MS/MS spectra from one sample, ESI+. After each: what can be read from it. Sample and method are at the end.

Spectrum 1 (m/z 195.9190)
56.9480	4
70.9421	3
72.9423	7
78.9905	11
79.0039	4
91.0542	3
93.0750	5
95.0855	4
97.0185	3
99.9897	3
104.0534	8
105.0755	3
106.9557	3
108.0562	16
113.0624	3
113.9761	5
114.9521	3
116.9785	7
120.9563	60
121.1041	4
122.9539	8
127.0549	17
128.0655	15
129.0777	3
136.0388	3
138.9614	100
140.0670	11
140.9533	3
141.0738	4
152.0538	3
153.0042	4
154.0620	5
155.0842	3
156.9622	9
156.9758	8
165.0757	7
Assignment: Reads as inorganic or metal-containing ion. This scan alone may not settle the call. Retention 2.7 min.

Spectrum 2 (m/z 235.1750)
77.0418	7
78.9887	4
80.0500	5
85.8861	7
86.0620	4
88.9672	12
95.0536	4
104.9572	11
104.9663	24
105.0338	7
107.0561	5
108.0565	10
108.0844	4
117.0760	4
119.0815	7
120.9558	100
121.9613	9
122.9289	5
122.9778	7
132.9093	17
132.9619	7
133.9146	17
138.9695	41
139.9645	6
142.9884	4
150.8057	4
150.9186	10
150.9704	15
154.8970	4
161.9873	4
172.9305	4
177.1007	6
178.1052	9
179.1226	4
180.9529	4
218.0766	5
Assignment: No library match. Formula: undetermined. Retention 2.8 min.

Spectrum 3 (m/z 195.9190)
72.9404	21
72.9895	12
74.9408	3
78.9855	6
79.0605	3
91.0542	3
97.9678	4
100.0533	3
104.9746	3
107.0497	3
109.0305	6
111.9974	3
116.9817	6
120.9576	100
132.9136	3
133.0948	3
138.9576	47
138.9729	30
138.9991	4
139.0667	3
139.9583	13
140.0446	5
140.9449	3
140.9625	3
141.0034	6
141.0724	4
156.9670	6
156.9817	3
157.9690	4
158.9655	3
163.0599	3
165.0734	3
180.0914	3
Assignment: Reads as inorganic or metal-containing ion. Retention 2.8 min.

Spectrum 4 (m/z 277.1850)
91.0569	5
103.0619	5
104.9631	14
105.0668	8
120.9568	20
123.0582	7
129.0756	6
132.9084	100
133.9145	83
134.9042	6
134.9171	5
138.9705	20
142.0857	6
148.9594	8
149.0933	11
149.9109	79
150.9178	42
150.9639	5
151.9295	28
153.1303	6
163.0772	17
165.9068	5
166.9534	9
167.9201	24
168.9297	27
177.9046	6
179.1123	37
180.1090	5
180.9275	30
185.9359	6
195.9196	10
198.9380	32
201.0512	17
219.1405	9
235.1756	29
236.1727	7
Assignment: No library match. Formula: undetermined. Retention 2.8 min.

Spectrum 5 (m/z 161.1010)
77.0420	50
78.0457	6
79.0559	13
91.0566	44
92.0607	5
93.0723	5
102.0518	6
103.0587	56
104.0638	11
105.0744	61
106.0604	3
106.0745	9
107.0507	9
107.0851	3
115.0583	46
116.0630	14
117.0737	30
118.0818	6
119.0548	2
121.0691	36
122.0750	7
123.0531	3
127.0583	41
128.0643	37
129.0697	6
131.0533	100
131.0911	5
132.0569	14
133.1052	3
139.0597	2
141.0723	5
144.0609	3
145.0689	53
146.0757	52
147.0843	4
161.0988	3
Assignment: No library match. Candidate ion formulas, none certain: C8H17OS+ 0.53. The first would be C8H16OS as [M+H]+. If C8H17OS+: fragment formulas: 145.0689 C7H13OS+, 131.0533 C6H11OS+, 127.0583 C7H11S+, 121.0691 C5H13OS+, 117.0737 C6H13S+, 115.0583 C6H11S+, 105.0744 C5H13S+, 103.0587 C5H11S+, 77.0420 C3H9S+. Neutral losses: C2H6O to 115.0583. Retention 2.8 min.

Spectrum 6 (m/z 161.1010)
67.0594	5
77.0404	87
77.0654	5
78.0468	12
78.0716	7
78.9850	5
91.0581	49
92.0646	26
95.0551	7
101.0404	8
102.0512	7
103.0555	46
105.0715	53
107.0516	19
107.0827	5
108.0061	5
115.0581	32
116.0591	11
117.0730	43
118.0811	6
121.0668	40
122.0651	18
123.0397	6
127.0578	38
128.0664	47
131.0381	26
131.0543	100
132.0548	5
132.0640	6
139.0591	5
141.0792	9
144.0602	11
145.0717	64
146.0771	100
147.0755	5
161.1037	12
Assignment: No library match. Formula: undetermined. Neutral losses: C2H6O to 115.0581. Retention 2.8 min.

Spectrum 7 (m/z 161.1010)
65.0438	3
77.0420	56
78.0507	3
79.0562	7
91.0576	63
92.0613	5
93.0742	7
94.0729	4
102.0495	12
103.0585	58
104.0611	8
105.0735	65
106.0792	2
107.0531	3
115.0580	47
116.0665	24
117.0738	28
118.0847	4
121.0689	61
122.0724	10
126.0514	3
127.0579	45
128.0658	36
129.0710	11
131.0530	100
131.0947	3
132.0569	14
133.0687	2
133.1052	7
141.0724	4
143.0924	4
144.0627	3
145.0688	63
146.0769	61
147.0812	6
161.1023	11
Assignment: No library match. Candidate ion formulas, none certain: C8H17OS+ 0.84. The first would be C8H16OS as [M+H]+. If C8H17OS+: peaks explained: 145.0688 C7H13OS+, 133.1052 C7H17S+, 131.0530 C6H11OS+, 127.0579 C7H11S+, 121.0689 C5H13OS+, 117.0738 C6H13S+, 115.0580 C6H11S+, 105.0735 C5H13S+, 103.0585 C5H11S+, 91.0576 C4H11S+, 77.0420 C3H9S+. Neutral losses: C2H6O to 115.0580. Retention 2.7 min.

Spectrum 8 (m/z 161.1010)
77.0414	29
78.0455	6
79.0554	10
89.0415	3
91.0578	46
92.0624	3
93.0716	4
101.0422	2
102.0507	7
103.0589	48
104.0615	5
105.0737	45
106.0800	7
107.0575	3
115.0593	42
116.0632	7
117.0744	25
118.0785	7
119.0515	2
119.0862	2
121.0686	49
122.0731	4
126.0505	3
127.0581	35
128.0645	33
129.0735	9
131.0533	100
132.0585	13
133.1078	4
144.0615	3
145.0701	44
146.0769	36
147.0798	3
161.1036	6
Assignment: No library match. Candidate ion formulas, none certain: C8H17OS+ 0.78. The first would be C8H16OS as [M+H]+. If C8H17OS+: peaks explained: 145.0701 C7H13OS+, 131.0533 C6H11OS+, 129.0735 C7H13S+, 127.0581 C7H11S+, 121.0686 C5H13OS+, 117.0744 C6H13S+, 115.0593 C6H11S+, 105.0737 C5H13S+, 103.0589 C5H11S+, 91.0578 C4H11S+, 79.0554 C6H7+. Neutral losses: C2H6O to 115.0593. Retention 2.8 min.

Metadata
Species: Rhizoctonia solani
Mass spectrometer: Xevo G2 Q-Tof
Preparation in this study: Extracts from agar cultures analysed by LC-MS on a Xevo G2 Q-Tof, centroid data; three injections per sample.
Project: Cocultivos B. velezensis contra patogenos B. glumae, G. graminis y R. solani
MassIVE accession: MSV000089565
